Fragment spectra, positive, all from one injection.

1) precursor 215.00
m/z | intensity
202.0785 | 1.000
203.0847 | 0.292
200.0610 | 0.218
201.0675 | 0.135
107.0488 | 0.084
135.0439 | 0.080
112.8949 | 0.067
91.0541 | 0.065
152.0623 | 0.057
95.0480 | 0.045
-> By mass alone: 107.0488 C7H7O+, 91.0541 C7H7+. RT 244 s.

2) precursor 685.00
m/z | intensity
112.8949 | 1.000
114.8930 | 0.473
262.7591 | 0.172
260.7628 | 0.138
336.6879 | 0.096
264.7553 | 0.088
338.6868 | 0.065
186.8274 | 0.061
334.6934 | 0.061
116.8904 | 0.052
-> Likely inorganic or metal-containing ion. RT 248 s.

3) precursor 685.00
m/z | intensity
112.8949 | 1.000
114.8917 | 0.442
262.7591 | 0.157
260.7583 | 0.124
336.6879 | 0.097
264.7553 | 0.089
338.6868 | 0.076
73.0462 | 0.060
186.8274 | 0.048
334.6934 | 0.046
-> Likely inorganic or metal-containing ion. RT 244 s.

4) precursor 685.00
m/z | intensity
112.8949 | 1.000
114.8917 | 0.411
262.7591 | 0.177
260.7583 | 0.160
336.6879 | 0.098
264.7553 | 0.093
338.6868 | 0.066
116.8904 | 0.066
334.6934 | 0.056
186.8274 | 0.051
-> Likely inorganic or metal-containing ion. RT 242 s.

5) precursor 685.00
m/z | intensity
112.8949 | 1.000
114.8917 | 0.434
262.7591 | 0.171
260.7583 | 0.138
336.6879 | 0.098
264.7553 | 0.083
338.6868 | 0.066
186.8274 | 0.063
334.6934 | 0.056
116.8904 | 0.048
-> Likely inorganic or metal-containing ion. RT 248 s.

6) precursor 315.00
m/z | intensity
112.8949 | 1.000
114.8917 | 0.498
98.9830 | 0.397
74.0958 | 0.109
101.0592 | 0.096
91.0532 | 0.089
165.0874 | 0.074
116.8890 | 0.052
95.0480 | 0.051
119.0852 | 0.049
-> Likely inorganic or metal-containing ion. RT 244 s.

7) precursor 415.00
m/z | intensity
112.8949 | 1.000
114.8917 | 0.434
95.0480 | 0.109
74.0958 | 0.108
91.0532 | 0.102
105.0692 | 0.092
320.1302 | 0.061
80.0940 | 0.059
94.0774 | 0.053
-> Likely inorganic or metal-containing ion. RT 245 s.

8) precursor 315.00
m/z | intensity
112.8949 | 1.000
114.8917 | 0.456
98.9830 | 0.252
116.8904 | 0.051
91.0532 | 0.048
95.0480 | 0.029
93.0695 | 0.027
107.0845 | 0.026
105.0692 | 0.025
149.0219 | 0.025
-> Likely inorganic or metal-containing ion. RT 247 s.

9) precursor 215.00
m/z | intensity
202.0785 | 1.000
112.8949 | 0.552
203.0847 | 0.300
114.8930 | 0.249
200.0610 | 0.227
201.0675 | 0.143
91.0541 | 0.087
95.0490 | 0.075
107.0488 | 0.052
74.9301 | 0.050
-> By mass alone: 107.0488 C7H7O+, 95.0490 C6H7O+, 91.0541 C7H7+. RT 246 s.

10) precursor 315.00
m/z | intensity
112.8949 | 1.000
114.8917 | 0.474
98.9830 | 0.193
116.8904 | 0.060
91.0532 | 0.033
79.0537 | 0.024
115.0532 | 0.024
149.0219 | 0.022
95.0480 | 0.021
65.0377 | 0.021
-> Likely inorganic or metal-containing ion. RT 247 s.

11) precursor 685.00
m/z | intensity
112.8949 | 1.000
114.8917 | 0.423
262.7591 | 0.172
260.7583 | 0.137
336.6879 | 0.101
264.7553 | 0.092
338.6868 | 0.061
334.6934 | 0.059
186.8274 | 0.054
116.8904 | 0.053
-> Likely inorganic or metal-containing ion. RT 246 s.

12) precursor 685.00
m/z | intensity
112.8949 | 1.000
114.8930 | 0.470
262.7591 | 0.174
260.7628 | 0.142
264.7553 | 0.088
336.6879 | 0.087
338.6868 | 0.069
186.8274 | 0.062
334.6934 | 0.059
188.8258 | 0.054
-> Likely inorganic or metal-containing ion. RT 247 s.

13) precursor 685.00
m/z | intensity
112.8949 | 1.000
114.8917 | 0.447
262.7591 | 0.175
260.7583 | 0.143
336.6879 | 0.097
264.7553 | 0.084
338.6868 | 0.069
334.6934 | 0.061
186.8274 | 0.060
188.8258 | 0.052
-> Likely inorganic or metal-containing ion. RT 246 s.

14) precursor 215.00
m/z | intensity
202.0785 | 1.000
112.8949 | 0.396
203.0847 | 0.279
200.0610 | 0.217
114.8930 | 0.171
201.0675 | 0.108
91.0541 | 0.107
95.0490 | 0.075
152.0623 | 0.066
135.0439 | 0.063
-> By mass alone: 95.0490 C6H7O+, 91.0541 C7H7+. RT 248 s.

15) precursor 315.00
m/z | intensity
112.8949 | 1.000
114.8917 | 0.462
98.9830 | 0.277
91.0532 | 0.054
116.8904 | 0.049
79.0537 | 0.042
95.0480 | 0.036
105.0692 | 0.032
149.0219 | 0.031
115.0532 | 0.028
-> Likely inorganic or metal-containing ion. A better scan would help confirm this. RT 249 s.

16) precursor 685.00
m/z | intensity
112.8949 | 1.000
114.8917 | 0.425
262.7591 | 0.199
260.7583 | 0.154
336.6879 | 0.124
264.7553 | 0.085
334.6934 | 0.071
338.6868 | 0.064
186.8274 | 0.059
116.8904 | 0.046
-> Likely inorganic or metal-containing ion. RT 242 s.

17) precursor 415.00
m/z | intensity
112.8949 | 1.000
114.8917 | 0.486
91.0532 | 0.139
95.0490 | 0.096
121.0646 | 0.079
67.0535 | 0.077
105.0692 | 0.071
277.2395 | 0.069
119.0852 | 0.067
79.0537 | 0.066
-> Likely inorganic or metal-containing ion. RT 245 s.

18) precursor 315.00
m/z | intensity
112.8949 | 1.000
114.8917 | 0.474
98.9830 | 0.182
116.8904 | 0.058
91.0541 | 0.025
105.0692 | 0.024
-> Likely inorganic or metal-containing ion. RT 248 s.

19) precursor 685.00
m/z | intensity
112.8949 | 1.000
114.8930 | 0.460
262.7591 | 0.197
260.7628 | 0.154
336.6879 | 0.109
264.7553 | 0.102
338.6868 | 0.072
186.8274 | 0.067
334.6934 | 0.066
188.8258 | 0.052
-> Likely inorganic or metal-containing ion. RT 247 s.

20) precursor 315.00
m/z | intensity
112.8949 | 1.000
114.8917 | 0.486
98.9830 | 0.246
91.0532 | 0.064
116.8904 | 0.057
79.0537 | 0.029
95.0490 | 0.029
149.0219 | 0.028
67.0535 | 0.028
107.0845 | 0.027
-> Likely inorganic or metal-containing ion. RT 248 s.

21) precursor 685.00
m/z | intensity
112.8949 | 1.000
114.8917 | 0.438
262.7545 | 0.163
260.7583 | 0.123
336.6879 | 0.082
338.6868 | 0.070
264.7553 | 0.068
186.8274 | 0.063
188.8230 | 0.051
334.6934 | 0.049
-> Likely inorganic or metal-containing ion. RT 243 s.

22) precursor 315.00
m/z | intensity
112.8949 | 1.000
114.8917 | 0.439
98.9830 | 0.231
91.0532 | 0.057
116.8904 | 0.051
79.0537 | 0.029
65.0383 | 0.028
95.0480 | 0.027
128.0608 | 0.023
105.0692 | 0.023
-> Likely inorganic or metal-containing ion. RT 246 s.

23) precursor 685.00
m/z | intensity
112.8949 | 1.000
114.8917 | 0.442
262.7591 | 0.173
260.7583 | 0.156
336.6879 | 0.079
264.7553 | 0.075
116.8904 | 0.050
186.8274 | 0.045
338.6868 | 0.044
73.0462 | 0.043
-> Likely inorganic or metal-containing ion. RT 244 s.

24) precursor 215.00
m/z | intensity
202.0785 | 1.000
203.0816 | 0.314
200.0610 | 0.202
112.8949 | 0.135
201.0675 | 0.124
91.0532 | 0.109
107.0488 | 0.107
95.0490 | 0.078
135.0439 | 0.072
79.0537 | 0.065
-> By mass alone: 107.0488 C7H7O+, 95.0490 C6H7O+. RT 246 s.

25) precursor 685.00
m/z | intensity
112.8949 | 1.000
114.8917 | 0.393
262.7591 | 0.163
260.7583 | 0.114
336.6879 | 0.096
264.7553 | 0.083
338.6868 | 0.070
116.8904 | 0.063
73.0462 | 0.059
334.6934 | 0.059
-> Likely inorganic or metal-containing ion. RT 245 s.

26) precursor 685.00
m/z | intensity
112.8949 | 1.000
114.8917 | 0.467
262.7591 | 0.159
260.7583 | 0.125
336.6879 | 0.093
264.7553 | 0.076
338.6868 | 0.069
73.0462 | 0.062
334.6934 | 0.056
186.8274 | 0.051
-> Likely inorganic or metal-containing ion. RT 245 s.

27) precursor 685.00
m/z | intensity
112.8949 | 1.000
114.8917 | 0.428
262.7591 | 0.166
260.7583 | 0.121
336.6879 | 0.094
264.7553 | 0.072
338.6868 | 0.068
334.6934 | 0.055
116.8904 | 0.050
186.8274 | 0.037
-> Likely inorganic or metal-containing ion. RT 241 s.

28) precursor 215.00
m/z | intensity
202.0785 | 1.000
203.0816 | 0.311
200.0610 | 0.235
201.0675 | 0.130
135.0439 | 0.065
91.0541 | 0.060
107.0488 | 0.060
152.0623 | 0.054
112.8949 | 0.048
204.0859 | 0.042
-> By mass alone: 107.0488 C7H7O+, 91.0541 C7H7+. RT 243 s.

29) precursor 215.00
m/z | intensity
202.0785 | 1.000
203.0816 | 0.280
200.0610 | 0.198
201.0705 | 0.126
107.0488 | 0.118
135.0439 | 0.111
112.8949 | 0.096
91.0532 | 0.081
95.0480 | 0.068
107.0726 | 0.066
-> By mass alone: 107.0488 C7H7O+. RT 244 s.

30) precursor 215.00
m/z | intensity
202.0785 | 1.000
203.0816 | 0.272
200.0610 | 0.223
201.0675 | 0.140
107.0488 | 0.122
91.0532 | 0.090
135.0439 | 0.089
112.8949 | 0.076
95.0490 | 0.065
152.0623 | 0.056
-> By mass alone: 107.0488 C7H7O+, 95.0490 C6H7O+. RT 245 s.

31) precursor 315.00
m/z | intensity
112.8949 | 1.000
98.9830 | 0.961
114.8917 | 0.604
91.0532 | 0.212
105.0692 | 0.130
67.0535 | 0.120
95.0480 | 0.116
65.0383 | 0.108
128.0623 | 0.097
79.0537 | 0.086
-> Likely inorganic or metal-containing ion. A better scan would help confirm this. RT 246 s.

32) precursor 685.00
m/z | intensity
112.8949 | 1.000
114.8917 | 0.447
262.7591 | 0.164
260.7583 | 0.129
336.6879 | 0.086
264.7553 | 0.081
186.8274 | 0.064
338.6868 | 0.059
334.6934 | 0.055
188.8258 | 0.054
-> Likely inorganic or metal-containing ion. RT 249 s.

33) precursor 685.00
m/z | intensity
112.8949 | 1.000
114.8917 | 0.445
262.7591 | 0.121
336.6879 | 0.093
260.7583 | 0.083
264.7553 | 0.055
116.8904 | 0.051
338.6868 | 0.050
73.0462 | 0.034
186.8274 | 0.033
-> Likely inorganic or metal-containing ion. RT 243 s.

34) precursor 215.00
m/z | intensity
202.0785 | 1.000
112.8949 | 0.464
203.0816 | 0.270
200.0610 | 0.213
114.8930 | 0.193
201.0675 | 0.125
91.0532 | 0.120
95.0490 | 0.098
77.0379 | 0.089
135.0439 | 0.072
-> By mass alone: 95.0490 C6H7O+. RT 247 s.

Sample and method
Species named by the depositors: Water
Material: drinking water passive sampler extract
Method: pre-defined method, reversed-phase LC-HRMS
